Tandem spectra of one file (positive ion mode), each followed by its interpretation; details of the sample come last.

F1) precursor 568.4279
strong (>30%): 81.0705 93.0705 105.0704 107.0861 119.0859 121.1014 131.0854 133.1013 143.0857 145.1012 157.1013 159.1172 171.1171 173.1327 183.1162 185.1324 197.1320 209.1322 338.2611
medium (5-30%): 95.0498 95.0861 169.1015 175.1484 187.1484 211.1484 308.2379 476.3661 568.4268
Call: By mass alone: 173.1327 C13H17+, 171.1171 C13H15+, 169.1015 C13H13+, 159.1172 C12H15+, 157.1013 C12H13+, 145.1012 C11H13+, 143.0857 C11H11+, 133.1013 C10H13+, 131.0854 C10H11+, 121.1014 C9H13+, 119.0859 C9H11+, 107.0861 C8H11+, 105.0704 C8H9+, 95.0861 C7H11+, 95.0498 C6H7O+, 93.0705 C7H9+, 81.0705 C6H9+. No confident formula. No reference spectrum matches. Eluted at 9.6 min.

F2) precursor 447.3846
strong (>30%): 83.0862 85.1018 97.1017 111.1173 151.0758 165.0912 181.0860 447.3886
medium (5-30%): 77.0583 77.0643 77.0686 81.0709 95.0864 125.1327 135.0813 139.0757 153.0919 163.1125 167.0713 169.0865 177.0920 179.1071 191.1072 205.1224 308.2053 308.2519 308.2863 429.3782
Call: By mass alone: 169.0865 C9H13O3+, 163.1125 C11H15O+, 153.0919 C9H13O2+, 151.0758 C9H11O2+, 139.0757 C8H11O2+, 125.1327 C9H17+, 111.1173 C8H15+, 97.1017 C7H13+, 85.1018 C6H13+, 83.0862 C6H11+. No confident formula. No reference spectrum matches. Eluted at 8.8 min.

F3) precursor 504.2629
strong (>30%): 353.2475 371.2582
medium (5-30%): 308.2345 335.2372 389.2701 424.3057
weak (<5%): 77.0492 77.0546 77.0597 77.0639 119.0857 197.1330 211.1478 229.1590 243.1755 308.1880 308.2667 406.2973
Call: Tentative composition C24H42NO8S+. Eluted at 9.9 min.

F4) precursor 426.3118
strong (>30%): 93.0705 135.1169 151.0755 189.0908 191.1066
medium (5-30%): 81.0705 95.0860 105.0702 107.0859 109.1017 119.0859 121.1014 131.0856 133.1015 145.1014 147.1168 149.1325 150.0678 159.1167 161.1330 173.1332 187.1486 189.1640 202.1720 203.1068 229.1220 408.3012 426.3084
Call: Neutral losses: H2O to 408.3012. By mass alone: 173.1332 C13H17+, 161.1330 C12H17+, 149.1325 C11H17+, 147.1168 C11H15+, 145.1014 C11H13+, 135.1169 C10H15+, 133.1015 C10H13+, 131.0856 C10H11+, 121.1014 C9H13+, 119.0859 C9H11+, 109.1017 C8H13+, 107.0859 C8H11+, 105.0702 C8H9+, 95.0860 C7H11+, 93.0705 C7H9+, 81.0705 C6H9+. No confident formula. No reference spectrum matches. Eluted at 8.5 min.

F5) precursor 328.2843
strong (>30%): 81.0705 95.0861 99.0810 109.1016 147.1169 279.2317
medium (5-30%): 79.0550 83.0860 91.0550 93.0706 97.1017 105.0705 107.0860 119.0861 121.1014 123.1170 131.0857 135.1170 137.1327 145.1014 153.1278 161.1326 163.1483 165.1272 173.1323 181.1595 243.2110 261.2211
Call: C19H38NO3+; most likely C19H34O3 as [M+NH4]+. No structure assigned. Eluted at 8.5 min.
Peak formulas, by exact mass: 79.0550 = C6H7+; 81.0705 = C6H9+; 83.0860 = C6H11+; 91.0550 = C7H7+; 93.0706 = C7H9+; 95.0861 = C7H11+; 97.1017 = C7H13+; 99.0810 = C6H11O+; 105.0705 = C8H9+; 107.0860 = C8H11+; 109.1016 = C8H13+; 119.0861 = C9H11+; 121.1014 = C9H13+; 123.1170 = C9H15+; 131.0857 = C10H11+ (C9H27NO3 lost); 135.1170 = C10H15+ (C9H23NO3 lost); 137.1327 = C10H17+ (C9H21NO3 lost); 145.1014 = C11H13+ (C8H25NO3 lost); 147.1169 = C11H15+ (C8H23NO3 lost); 153.1278 = C10H17O+ (C9H21NO2 lost); 161.1326 = C12H17+ (C7H21NO3 lost); 163.1483 = C12H19+ (C7H19NO3 lost); 165.1272 = C11H17O+ (C8H21NO2 lost); 173.1323 = C13H17+ (C6H21NO3 lost); 181.1595 = C12H21O+ (C7H17NO2 lost); 243.2110 = C18H27+ (CH11NO3 lost); 261.2211 = C18H29O+ (CH9NO2 lost); 279.2317 = C18H31O2+ (CH7NO lost)

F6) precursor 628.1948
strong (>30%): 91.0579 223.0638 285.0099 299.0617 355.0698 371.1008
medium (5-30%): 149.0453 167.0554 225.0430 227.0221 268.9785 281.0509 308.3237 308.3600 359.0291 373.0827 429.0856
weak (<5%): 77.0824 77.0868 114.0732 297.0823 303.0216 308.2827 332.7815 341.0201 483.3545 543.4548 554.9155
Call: Likely siloxane background ion. Eluted at 9.0 min.

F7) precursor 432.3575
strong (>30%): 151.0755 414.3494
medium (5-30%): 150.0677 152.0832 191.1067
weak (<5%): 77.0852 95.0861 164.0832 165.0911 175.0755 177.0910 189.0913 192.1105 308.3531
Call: Formula candidates: C26H46N3O2+ (score 0.86, explains 84%). Top candidate: [M+H]+ of C26H45N3O2. Assuming C26H46N3O2+: peaks explained: 414.3494 C26H44N3O+, 191.1067 C12H15O2+, 151.0755 C9H11O2+. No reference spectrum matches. Eluted at 9.0 min.

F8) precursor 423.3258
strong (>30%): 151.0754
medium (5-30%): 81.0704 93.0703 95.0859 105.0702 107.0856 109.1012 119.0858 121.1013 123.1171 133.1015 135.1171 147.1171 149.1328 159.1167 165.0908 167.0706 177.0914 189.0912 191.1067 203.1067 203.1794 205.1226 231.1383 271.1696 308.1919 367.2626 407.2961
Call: Tentative composition C29H43O2+. Class: Prenol lipids. Eluted at 8.5 min.
Peak formulas, by exact mass: 81.0704 = C6H9+; 93.0703 = C7H9+; 95.0859 = C7H11+; 105.0702 = C8H9+; 107.0856 = C8H11+; 109.1012 = C8H13+; 119.0858 = C9H11+; 121.1013 = C9H13+; 123.1171 = C9H15+; 133.1015 = C10H13+; 135.1171 = C10H15+; 147.1171 = C11H15+; 149.1328 = C11H17+; 151.0754 = C9H11O2+; 159.1167 = C12H15+; 165.0908 = C10H13O2+; 177.0914 = C11H13O2+; 189.0912 = C12H13O2+; 191.1067 = C12H15O2+; 203.1067 = C13H15O2+; 203.1794 = C15H23+; 205.1226 = C13H17O2+; 231.1383 = C15H19O2+ (C14H24 lost); 271.1696 = C18H23O2+ (C11H20 lost); 407.2961 = C28H39O2+ (CH4 lost)

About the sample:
Sample origin: Mus musculus
MS platform: Q Exactive
Sample: extract: methanol-water (4:1); method: C18 reverse phase, positive ESI, Q Exactive; material: feces; health: healthy
Study: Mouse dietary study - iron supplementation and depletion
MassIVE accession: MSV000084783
